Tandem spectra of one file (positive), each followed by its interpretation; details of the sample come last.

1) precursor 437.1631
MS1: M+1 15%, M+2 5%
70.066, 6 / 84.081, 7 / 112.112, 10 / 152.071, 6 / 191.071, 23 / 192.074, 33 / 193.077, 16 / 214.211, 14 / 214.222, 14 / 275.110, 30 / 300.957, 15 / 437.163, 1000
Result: Precursor loses C6H10O5 to 275.110. Fragments with one fitting formula: 152.071 C8H10NO2+, 112.112 C7H14N+, 84.081 C5H10N+, 70.066 C4H8N+. It comes off at 293 s. Energy setting: 40.

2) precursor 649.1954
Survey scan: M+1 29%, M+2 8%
95.011, 8 = C3H4NaO2+ / 141.016, 5 = C4H6NaO4+ / 185.043, 24 = C6H10NaO5+ / 190.934, 6 / 201.037, 30 = C6H10NaO6+ / 203.054, 14 = C6H12NaO6+ / 218.834, 36 / 259.079, 7 = C9H16NaO7+ / 275.072, 6 = C18H11O3+ / 300.954, 8 = C2H5O17+ / 305.083, 9 = C19H13O4+ / 319.100, 16 = C11H20NaO9+ / 329.083, 10 / 347.094, 73 = C12H20NaO10+ / 363.090, 34 = C12H20NaO11+ / 365.105, 78 = C12H22NaO11+ / 407.116, 14 = C14H24NaO12+ / 421.132, 31 = C15H26NaO12+ / 437.123, 8 / 447.145, 7 / 465.158, 7 = C17H30NaO13+ / 487.141, 32 = C19H28NaO13+ / 493.151, 36 / 509.148, 44 = C18H30NaO15+ / 649.195, 1000 = C25H38NaO18+ (precursor)
Result: Tentatively COc1cc(OC2OC(COC3OC(COC4OC(CO)C(O)C(O)C4O)C(O)C(O)C3O)C(O)C(O)C2O)ccc1O or a related isomer (C25H38O18, [M+Na]+). It comes off at 293 s. Energy setting: 40.

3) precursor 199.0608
69.034, 157 = C4H5O+ / 72.081, 72 / 74.097, 97 / 95.050, 199 = C6H7O+ / 98.060, 75 / 114.103, 70 / 115.087, 76 / 123.044, 155 = C7H7O2+ (C2H4O3 lost) / 125.024, 92 = C6H5O3+ (C3H6O2 lost) / 139.123, 134 / 140.047, 1000 = C7H8O3+• / 140.107, 294 / 155.070, 265 = C8H11O3+ (CO2 lost) / 181.049, 57 = C9H9O4+ (H2O lost) / 182.129, 180 / 199.060, 99 = C9H11O5+ (precursor)
Result: Tentative composition C9H11O5+. The spectrum may be mixed. It comes off at 294 s. Energy setting: 40.
Chance of each structure for C9H10O5 [M+H]+: 0.10 Syringic acid, COc1cc(C(=O)O)cc(OC)c1O | 0.03 3-Hydroxy-4,5-dimethoxybenzoic acid, COc1cc(C(=O)O)cc(O)c1OC | 0.87 something else

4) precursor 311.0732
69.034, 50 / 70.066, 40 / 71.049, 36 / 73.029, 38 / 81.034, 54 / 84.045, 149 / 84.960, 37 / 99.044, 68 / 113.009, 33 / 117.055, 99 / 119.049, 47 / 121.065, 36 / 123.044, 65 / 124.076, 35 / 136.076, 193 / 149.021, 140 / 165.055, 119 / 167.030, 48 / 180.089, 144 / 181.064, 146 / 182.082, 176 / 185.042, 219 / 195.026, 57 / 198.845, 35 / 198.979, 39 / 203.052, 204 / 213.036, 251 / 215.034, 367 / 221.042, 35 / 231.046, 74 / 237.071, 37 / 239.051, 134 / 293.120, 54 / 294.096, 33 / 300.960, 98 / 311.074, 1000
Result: Precursor loses C6H10O5 to 149.021. Fragments with one fitting formula: 117.055 C5H9O3+, 99.044 C5H7O2+, 84.045 C4H6NO+, 81.034 C5H5O+, 73.029 C3H5O2+, 71.049 C4H7O+, 70.066 C4H8N+, 69.034 C4H5O+. The spectrum may be mixed. It comes off at 294 s. Energy setting: 40.

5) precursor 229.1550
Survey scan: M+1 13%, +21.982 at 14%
58.066, 22 = C3H8N+ / 60.082, 37 = C3H10N+ / 70.066, 157 = C4H8N+ / 114.055, 21 = C5H8NO2+ / 114.091, 13 = C6H12NO+ / 114.103, 10 / 124.076, 21 = C7H10NO+ / 142.086, 226 = C7H12NO2+ (C4H9NO lost) / 170.081, 12 = C8H12NO3+ (C3H9N lost) / 201.018, 10 / 215.022, 11 / 220.126, 11 / 229.154, 1000 = C11H21N2O3+ (precursor)
Result: Tentatively Tmap, CC(C(=O)N1CCCC1C(=O)[O-])[N+](C)(C)C (C11H21N2O3, [M]+). It comes off at 294 s. Energy setting: 40.
Chance of each structure for C11H20N2O3 [M]+: 0.69 Tmap, CC(C(=O)N1CCCC1C(=O)[O-])[N+](C)(C)C | 0.31 something else

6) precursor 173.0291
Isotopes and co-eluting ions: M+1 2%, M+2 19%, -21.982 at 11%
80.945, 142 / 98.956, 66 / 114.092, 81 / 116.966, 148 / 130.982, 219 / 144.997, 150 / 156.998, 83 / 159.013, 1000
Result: Reads as magnesium adduct ion (MgC4H6N4ONa+). It comes off at 294 s. Energy setting: 40.

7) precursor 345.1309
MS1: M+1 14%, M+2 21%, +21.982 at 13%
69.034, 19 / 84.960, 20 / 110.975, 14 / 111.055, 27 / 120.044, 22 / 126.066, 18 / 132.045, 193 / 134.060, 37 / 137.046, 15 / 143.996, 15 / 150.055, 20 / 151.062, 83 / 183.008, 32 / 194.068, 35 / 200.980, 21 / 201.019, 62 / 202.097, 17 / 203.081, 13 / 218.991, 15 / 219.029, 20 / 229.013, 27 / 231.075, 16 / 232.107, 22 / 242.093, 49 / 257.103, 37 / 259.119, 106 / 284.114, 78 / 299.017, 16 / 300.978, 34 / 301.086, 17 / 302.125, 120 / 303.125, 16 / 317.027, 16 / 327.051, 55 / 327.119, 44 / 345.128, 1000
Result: Precursor loses HNCO to 302.125. Fragments with one fitting formula: 151.062 C6H7N4O+, 137.046 C5H5N4O+, 126.066 C5H8N3O+, 111.055 C5H7N2O+, 69.034 C4H5O+. Formula candidates: C15H17N6O4+ (score 0.48, explains 83%). It comes off at 294 s. Energy setting: 40.

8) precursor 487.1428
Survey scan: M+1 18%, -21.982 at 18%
85.029, 6 = C4H5O2+ / 113.021, 7 = C3H6NaO3+ / 162.029, 11 = C7H7NaO3+• / 169.048, 11 = C6H10NaO4+ / 185.043, 11 = C6H10NaO5+ / 201.038, 8 = C6H10NaO6+ / 203.053, 15 = C6H12NaO6+ / 214.106, 5 / 214.127, 56 / 245.063, 10 = C8H14NaO7+ / 259.079, 11 = C9H16NaO7+ / 300.954, 12 / 325.088, 15 / 331.100, 15 = C12H20NaO9+ / 347.096, 41 = C12H20NaO10+ / 487.142, 1000 = C19H28NaO13+ (precursor)
Result: C19H28NaO13+; most likely C19H28O13 as [M+Na]+. No structure assigned. It comes off at 295 s. Energy setting: 40.

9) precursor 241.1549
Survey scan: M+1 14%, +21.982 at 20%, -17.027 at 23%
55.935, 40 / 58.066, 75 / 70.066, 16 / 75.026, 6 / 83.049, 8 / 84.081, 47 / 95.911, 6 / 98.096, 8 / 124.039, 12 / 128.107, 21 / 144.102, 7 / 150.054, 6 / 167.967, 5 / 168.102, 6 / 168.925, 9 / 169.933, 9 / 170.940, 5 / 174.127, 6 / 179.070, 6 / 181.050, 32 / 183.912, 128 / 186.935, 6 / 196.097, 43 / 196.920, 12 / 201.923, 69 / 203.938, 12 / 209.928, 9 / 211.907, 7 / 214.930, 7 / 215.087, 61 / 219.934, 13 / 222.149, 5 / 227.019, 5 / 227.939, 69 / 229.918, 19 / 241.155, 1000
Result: Tentative composition C12H21N2O3+. It comes off at 295 s. Energy setting: 40.

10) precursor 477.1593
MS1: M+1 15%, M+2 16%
81.034, 24 = C5H5O+ / 84.082, 22 / 106.065, 54 / 108.081, 33 / 124.075, 28 / 127.039, 23 = C6H7O3+ / 134.060, 28 / 152.071, 98 / 153.075, 65 / 170.082, 41 / 214.120, 336 / 274.861, 20 / 300.948, 70 / 300.990, 34 / 347.094, 49 / 365.105, 86 = C12H22NaO11+ / 477.159, 1000 = C18H30NaO13+ (precursor)
Result: Tentative composition C18H30NaO13+. This scan alone may not settle the call. It comes off at 295 s. Energy setting: 40.

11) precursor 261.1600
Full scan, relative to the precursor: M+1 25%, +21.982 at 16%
58.066, 25 = C3H8N+ / 70.029, 21 = C3H4NO+ / 70.066, 30 = C4H8N+ / 72.081, 20 = C4H10N+ / 84.081, 20 = C5H10N+ / 86.097, 35 = C5H12N+ / 96.081, 20 = C6H10N+ / 98.097, 464 = C6H12N+ / 113.035, 173 = C4H5N2O2+ / 114.092, 107 = C6H12NO+ / 182.056, 76 / 200.066, 57 / 202.107, 25 / 215.023, 22 / 233.034, 47 / 233.129, 19 = C13H17N2O2+ (C2H4 lost) / 244.093, 233 / 261.159, 1000 = C15H21N2O2+ (precursor)
Result: Tentative composition C15H21N2O2+. It comes off at 295 s. Energy setting: 40.

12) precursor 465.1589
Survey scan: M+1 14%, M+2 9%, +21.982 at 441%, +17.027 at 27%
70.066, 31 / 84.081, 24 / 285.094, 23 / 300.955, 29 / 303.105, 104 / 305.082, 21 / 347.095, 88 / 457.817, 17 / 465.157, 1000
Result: Fragments with one fitting formula: 84.081 C5H10N+, 70.066 C4H8N+. Formula candidates: C24H25N4O4S+ (score 0.34, explains 80%). It comes off at 295 s. Energy setting: 40.

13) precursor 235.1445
56.965, 50 / 72.081, 366 = C4H10N+ / 84.960, 84 / 86.097, 1000 = C5H12N+ / 88.076, 65 = C4H10NO+ / 146.060, 85 = C9H8NO+ (C4H11NO lost) / 160.076, 155 = C10H10NO+ (C3H9NO lost) / 192.911, 41 / 214.060, 229 / 220.906, 79 / 235.144, 861 = C13H19N2O2+ (precursor)
Result: Tentatively CC(O)CNCCc1c[nH]c2ccc(O)cc12 or a related isomer (C13H18N2O2, [M+H]+). The spectrum may be mixed. It comes off at 295 s. Energy setting: 40.
Chance of each structure for C13H18N2O2 [M+H]+: 0.13 CC(O)CNCCc1c[nH]c2ccc(O)cc12 | 0.13 CC(CO)NCCc1c[nH]c2ccc(O)cc12 | 0.74 something else

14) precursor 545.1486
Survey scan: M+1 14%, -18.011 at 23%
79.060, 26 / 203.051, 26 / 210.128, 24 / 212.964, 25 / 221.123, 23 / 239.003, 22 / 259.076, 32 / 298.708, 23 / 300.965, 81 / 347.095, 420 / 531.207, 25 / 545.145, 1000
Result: Formula candidates: C18H29N2O17+ (score 0.17, explains 74%). It comes off at 296 s. Energy setting: 40.

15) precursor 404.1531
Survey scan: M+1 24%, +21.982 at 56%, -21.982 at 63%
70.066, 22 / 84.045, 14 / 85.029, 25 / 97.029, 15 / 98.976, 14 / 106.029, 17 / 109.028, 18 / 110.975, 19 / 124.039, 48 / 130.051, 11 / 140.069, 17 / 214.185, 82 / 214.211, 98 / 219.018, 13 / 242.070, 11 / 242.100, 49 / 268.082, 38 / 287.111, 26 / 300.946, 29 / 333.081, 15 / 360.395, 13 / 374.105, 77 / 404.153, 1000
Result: Ion formula C15H27NNaO10+; adduct and structure open. This scan alone may not settle the call. It comes off at 296 s. Energy setting: 40.

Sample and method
Sample origin: Triticum aestivum
MS platform: Thermo Q Exactive HF-X Orbitrap
Material: grain
Extract: 80% methanol
Method: positive polarity, C18
Strain: Zhengmai 7698
Run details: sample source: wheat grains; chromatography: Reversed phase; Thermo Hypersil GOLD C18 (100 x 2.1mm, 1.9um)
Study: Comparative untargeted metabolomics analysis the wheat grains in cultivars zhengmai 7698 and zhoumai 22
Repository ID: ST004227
